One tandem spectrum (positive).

{"title": 1, "parent_mz": 641.5087, "peakList": [[81.074,0.100],[83.086,0.142,"C6H11+"],[95.086,0.097,"C7H11+"],[106.050,0.624,"C3H8NO3+"],[133.109,0.106],[137.133,0.121,"C10H17+"],[145.061,0.409,"C5H9N2O3+"],[237.220,0.636,"C16H29O+"],[251.237,0.151,"C17H31O+"],[266.251,0.397],[282.247,0.142],[294.204,0.118,"C17H28NO3+"],[294.241,1.000,"C18H32NO2+"],[295.248,0.188],[296.255,0.097,"C18H34NO2+"],[308.260,0.249],[311.282,0.112],[312.257,0.288,"C21H32N2+•"],[326.279,0.100],[330.258,0.170],[381.275,0.258,"C21H37N2O4+"],[382.275,0.142],[395.288,0.167,"C22H39N2O4+"],[399.286,0.439,"C21H39N2O5+"],[400.292,0.361],[413.299,0.148,"C22H41N2O5+"],[414.303,0.106],[623.490,0.239]]}
ID: Ion C36H69N2O7+, likely [M+H]+ of C36H68N2O7; structure open. Retention 8.8 min.
Candidates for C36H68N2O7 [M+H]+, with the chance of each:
- NAGlySer 15:0/16:0, CCCCCCCCCCCCCCC(=O)OC(CCCCCCCC)CCCCCCC(=O)NCC(=O)NC(CO)C(=O)O: 0.26
- CC(C)CCCCCCCCCCCC(=O)OC(CCCCCCCCCCC(C)C)CC(=O)NCC(=O)NC(CO)C(=O)O: 0.14
- CCCCCCCCCCCCCC(=O)OC(CCCCCCCC)CCCCCCCC(=O)NCC(=O)NC(CO)C(=O)O: 0.11
- CC(C)CCCCCCCCCCCC(CC(=O)NCC(=O)NC(CO)C(=O)O)OC(=O)CCCCCCCCCCC(C)C (in silico): 0.04
- CCCCCCCCCCCCC(CCCCCCCC(=O)NCC(=O)NC(CO)C(=O)O)OC(=O)CCCCCCCCC: 0.03
- none of these: 0.42

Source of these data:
Organism or sample type: Homo sapiens
MS platform: maXis
Sample: method: reverse phase C18, ESI positive, maXis II; material: feces; extract: methanol-water (1:1); clinical group: liver cirrhosis
Title: twin study
Repository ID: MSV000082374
